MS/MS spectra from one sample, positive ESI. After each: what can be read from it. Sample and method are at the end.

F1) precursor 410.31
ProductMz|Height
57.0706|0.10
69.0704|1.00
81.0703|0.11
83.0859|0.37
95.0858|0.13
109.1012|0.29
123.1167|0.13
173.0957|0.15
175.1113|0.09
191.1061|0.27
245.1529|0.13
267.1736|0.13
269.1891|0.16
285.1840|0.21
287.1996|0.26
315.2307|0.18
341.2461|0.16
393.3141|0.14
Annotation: Low-mass fragments fit 123.1167 C9H15+, 109.1012 C8H13+, 95.0858 C7H11+. Retention time: 60.8 min.

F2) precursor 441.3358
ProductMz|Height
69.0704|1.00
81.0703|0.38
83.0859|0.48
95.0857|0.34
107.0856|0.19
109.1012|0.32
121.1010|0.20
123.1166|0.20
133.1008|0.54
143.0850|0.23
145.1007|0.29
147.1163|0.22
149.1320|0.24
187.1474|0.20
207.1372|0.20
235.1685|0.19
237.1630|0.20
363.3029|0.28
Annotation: Low-mass fragments fit 149.1320 C11H17+, 147.1163 C11H15+, 145.1007 C11H13+, 143.0850 C11H11+, 133.1008 C10H13+, 123.1166 C9H15+, 109.1012 C8H13+, 107.0856 C8H11+, 95.0857 C7H11+. Retention time: 60.7 min.

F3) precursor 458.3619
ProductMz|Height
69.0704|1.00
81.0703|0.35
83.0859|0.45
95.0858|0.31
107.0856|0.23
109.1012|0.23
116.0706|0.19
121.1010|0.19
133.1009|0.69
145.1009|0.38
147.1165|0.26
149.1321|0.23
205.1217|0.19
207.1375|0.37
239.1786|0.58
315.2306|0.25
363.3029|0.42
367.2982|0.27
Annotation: Low-mass fragments fit 149.1321 C11H17+, 147.1165 C11H15+, 145.1009 C11H13+, 133.1009 C10H13+, 116.0706 C5H10NO2+, 109.1012 C8H13+, 107.0856 C8H11+, 95.0858 C7H11+. Retention time: 60.6 min.

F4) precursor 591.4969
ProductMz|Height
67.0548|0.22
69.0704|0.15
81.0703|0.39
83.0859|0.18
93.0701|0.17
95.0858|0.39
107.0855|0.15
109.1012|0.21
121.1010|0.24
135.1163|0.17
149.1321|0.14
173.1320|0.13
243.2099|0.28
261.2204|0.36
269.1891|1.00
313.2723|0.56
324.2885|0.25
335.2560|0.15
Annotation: Low-mass fragments fit 173.1320 C13H17+, 149.1321 C11H17+, 135.1163 C10H15+, 109.1012 C8H13+, 107.0855 C8H11+, 95.0858 C7H11+, 93.0701 C7H9+. Retention time: 60.7 min.

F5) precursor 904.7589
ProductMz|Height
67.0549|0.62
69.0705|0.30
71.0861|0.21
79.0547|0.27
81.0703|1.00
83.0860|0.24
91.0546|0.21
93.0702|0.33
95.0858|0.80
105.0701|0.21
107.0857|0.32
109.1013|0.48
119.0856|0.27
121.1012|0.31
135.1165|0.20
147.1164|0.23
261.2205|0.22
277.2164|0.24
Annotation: Low-mass fragments fit 147.1164 C11H15+, 135.1165 C10H15+, 119.0856 C9H11+, 109.1013 C8H13+, 107.0857 C8H11+, 105.0701 C8H9+, 95.0858 C7H11+, 93.0702 C7H9+, 91.0546 C7H7+. Retention time: 60.8 min.

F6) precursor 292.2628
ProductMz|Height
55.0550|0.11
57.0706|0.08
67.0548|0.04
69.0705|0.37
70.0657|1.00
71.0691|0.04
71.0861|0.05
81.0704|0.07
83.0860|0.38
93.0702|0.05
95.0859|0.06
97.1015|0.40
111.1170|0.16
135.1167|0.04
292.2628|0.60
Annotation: Low-mass fragments fit 111.1170 C8H15+, 97.1015 C7H13+. Retention time: 60.8 min.

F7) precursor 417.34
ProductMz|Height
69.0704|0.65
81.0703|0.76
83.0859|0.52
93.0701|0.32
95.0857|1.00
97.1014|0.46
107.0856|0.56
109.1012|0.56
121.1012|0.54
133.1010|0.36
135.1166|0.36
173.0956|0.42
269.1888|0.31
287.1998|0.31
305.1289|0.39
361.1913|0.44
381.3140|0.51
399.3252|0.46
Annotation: Low-mass fragments fit 135.1166 C10H15+, 133.1010 C10H13+, 109.1012 C8H13+, 107.0856 C8H11+, 97.1014 C7H13+, 95.0857 C7H11+, 93.0701 C7H9+. Retention time: 60.5 min.

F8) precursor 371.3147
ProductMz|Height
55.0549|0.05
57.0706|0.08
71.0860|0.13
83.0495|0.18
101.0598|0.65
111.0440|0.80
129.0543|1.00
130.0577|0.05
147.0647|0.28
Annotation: Low-mass fragments fit 147.0647 C6H11O4+, 129.0543 C6H9O3+, 111.0440 C6H7O2+, 101.0598 C5H9O2+, 83.0495 C5H7O+. Retention time: 60.5 min.

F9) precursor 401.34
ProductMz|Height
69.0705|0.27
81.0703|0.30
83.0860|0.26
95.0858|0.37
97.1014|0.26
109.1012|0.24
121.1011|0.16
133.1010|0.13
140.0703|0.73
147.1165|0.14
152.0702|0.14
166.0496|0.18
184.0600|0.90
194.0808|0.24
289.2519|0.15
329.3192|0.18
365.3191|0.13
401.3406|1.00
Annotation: Low-mass fragments fit 152.0702 C8H10NO2+, 147.1165 C11H15+, 140.0703 C7H10NO2+, 133.1010 C10H13+, 109.1012 C8H13+, 97.1014 C7H13+, 95.0858 C7H11+. Retention time: 60.8 min.

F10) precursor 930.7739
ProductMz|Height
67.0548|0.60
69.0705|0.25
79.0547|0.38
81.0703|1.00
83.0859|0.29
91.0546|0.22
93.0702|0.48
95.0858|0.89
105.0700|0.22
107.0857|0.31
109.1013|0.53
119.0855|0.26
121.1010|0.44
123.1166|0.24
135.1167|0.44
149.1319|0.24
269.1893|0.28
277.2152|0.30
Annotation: Low-mass fragments fit 149.1319 C11H17+, 135.1167 C10H15+, 123.1166 C9H15+, 119.0855 C9H11+, 109.1013 C8H13+, 107.0857 C8H11+, 105.0700 C8H9+, 95.0858 C7H11+, 93.0702 C7H9+, 91.0546 C7H7+. Retention time: 60.5 min.

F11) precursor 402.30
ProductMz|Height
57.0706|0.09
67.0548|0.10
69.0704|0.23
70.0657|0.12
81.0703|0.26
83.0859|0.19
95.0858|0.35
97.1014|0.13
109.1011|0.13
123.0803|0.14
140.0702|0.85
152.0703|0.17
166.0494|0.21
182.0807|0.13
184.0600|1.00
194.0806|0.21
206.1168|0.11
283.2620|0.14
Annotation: Low-mass fragments fit 166.0494 C8H8NO3+, 152.0703 C8H10NO2+, 140.0702 C7H10NO2+, 123.0803 C8H11O+, 109.1011 C8H13+, 97.1014 C7H13+, 95.0858 C7H11+, 83.0859 C6H11+. Retention time: 60.7 min.

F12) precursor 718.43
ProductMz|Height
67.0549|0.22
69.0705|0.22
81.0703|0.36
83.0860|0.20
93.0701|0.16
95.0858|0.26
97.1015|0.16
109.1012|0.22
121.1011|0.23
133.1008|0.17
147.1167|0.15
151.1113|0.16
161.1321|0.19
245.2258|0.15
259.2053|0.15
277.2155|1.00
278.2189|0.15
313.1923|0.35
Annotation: Low-mass fragments fit 161.1321 C12H17+, 151.1113 C10H15O+, 147.1167 C11H15+, 133.1008 C10H13+, 109.1012 C8H13+, 97.1015 C7H13+, 95.0858 C7H11+, 93.0701 C7H9+. Retention time: 60.8 min.

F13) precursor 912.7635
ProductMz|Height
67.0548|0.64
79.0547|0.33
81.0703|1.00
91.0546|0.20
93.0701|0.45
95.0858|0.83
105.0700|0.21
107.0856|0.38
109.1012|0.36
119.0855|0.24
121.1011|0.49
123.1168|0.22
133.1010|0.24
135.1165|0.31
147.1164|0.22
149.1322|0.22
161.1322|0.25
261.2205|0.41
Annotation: Low-mass fragments fit 161.1322 C12H17+, 149.1322 C11H17+, 147.1164 C11H15+, 135.1165 C10H15+, 133.1010 C10H13+, 123.1168 C9H15+, 119.0855 C9H11+, 109.1012 C8H13+, 107.0856 C8H11+, 105.0700 C8H9+, 95.0858 C7H11+, 93.0701 C7H9+. Retention time: 60.8 min.

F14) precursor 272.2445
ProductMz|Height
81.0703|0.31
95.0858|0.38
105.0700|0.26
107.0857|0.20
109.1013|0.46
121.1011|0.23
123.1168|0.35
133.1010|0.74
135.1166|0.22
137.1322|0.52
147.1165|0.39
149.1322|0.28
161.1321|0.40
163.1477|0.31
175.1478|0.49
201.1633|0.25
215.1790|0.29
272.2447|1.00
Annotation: Not annotated. Retention time: 60.7 min.

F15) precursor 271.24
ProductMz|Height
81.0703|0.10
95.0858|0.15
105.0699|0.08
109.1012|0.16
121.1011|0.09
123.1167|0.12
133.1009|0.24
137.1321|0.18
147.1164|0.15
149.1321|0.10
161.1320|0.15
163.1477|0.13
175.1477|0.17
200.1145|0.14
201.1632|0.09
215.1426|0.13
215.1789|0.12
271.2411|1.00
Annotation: Low-mass fragments fit 163.1477 C12H19+, 161.1320 C12H17+, 149.1321 C11H17+, 147.1164 C11H15+, 137.1321 C10H17+, 133.1009 C10H13+, 123.1167 C9H15+, 109.1012 C8H13+, 95.0858 C7H11+. Retention time: 60.6 min.

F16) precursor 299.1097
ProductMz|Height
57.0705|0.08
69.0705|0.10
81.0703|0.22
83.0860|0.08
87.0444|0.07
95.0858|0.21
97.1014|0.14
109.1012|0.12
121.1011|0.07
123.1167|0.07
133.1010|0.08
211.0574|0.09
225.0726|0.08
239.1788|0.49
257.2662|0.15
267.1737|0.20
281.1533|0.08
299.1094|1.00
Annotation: Low-mass fragments fit 133.1010 C10H13+, 109.1012 C8H13+, 97.1014 C7H13+, 95.0858 C7H11+. Retention time: 60.8 min.

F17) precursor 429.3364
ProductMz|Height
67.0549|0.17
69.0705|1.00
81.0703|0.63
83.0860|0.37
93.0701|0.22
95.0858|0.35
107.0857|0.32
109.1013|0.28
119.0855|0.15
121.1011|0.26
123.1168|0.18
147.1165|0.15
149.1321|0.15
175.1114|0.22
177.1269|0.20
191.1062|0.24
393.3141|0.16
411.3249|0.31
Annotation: Low-mass fragments fit 149.1321 C11H17+, 147.1165 C11H15+, 123.1168 C9H15+, 119.0855 C9H11+, 109.1013 C8H13+, 107.0857 C8H11+, 95.0858 C7H11+, 93.0701 C7H9+. Retention time: 60.8 min.

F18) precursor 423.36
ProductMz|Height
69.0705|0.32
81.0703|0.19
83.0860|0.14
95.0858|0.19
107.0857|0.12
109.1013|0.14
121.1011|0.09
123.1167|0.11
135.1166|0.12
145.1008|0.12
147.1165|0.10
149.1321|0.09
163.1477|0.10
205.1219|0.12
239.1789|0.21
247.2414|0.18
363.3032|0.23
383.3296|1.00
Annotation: Low-mass fragments fit 163.1477 C12H19+, 149.1321 C11H17+, 147.1165 C11H15+, 145.1008 C11H13+, 135.1166 C10H15+, 123.1167 C9H15+, 109.1013 C8H13+, 107.0857 C8H11+, 95.0858 C7H11+. Retention time: 60.8 min.

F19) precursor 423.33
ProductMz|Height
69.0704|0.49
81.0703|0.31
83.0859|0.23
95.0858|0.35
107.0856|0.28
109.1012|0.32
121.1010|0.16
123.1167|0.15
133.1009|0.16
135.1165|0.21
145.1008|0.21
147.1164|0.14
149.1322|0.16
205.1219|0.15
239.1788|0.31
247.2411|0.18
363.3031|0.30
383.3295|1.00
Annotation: Low-mass fragments fit 149.1322 C11H17+, 147.1164 C11H15+, 145.1008 C11H13+, 135.1165 C10H15+, 133.1009 C10H13+, 123.1167 C9H15+, 109.1012 C8H13+, 107.0856 C8H11+, 95.0858 C7H11+. Retention time: 60.6 min.

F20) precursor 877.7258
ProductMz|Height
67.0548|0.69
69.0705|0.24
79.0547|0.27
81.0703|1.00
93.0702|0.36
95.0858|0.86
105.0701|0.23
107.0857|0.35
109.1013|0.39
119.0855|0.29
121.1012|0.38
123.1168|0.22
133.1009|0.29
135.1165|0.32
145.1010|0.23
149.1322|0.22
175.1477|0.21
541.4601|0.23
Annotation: Low-mass fragments fit 149.1322 C11H17+, 145.1010 C11H13+, 135.1165 C10H15+, 133.1009 C10H13+, 123.1168 C9H15+, 119.0855 C9H11+, 109.1013 C8H13+, 107.0857 C8H11+, 105.0701 C8H9+, 95.0858 C7H11+, 93.0702 C7H9+. Retention time: 60.8 min.

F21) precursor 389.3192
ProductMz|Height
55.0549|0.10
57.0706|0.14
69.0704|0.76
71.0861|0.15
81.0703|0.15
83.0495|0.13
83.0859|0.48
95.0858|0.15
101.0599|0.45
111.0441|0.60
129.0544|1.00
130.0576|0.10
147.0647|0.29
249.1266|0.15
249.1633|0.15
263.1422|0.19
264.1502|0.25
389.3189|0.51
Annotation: Low-mass fragments fit 147.0647 C6H11O4+, 129.0544 C6H9O3+, 111.0441 C6H7O2+, 101.0599 C5H9O2+, 95.0858 C7H11+. Retention time: 60.7 min.

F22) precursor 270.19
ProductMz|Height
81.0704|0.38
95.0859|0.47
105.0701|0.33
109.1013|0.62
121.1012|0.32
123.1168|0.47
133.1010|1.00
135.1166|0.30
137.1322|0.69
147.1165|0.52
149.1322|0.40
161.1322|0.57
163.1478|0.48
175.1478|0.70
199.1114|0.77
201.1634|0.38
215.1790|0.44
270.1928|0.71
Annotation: Low-mass fragments fit 163.1478 C12H19+, 149.1322 C11H17+, 137.1322 C10H17+, 135.1166 C10H15+, 123.1168 C9H15+, 109.1013 C8H13+, 95.0859 C7H11+. Retention time: 60.8 min.

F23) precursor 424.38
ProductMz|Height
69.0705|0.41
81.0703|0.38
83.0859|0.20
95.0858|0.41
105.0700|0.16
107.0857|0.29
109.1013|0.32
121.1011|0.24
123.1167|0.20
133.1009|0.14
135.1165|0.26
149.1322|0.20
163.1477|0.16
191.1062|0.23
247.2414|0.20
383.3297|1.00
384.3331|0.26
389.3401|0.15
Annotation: Low-mass fragments fit 163.1477 C12H19+, 149.1322 C11H17+, 135.1165 C10H15+, 133.1009 C10H13+, 123.1167 C9H15+, 109.1013 C8H13+, 107.0857 C8H11+, 105.0700 C8H9+, 95.0858 C7H11+. Retention time: 60.5 min.

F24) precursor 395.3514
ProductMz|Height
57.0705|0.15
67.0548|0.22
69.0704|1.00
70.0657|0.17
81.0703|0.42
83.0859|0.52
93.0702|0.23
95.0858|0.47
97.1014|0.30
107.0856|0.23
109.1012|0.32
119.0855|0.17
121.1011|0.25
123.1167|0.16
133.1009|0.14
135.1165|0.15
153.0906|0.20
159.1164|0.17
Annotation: Low-mass fragments fit 159.1164 C12H15+, 135.1165 C10H15+, 133.1009 C10H13+, 123.1167 C9H15+, 119.0855 C9H11+, 109.1012 C8H13+, 107.0856 C8H11+, 97.1014 C7H13+, 95.0858 C7H11+, 93.0702 C7H9+. Retention time: 60.6 min.

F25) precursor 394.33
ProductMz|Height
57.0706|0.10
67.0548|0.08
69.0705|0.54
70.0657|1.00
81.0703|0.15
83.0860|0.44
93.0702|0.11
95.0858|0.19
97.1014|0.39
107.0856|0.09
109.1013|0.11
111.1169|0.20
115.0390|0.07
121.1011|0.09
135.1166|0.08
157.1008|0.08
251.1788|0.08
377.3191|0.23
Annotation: Low-mass fragments fit 157.1008 C12H13+, 135.1166 C10H15+, 115.0390 C5H7O3+, 111.1169 C8H15+, 109.1013 C8H13+, 107.0856 C8H11+, 97.1014 C7H13+, 95.0858 C7H11+, 93.0702 C7H9+. Retention time: 60.7 min.

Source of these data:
Organism or sample type: Aspergillus wentii
Acquired on: Q Exactive
Study: FAC-MS A terreus
Accession: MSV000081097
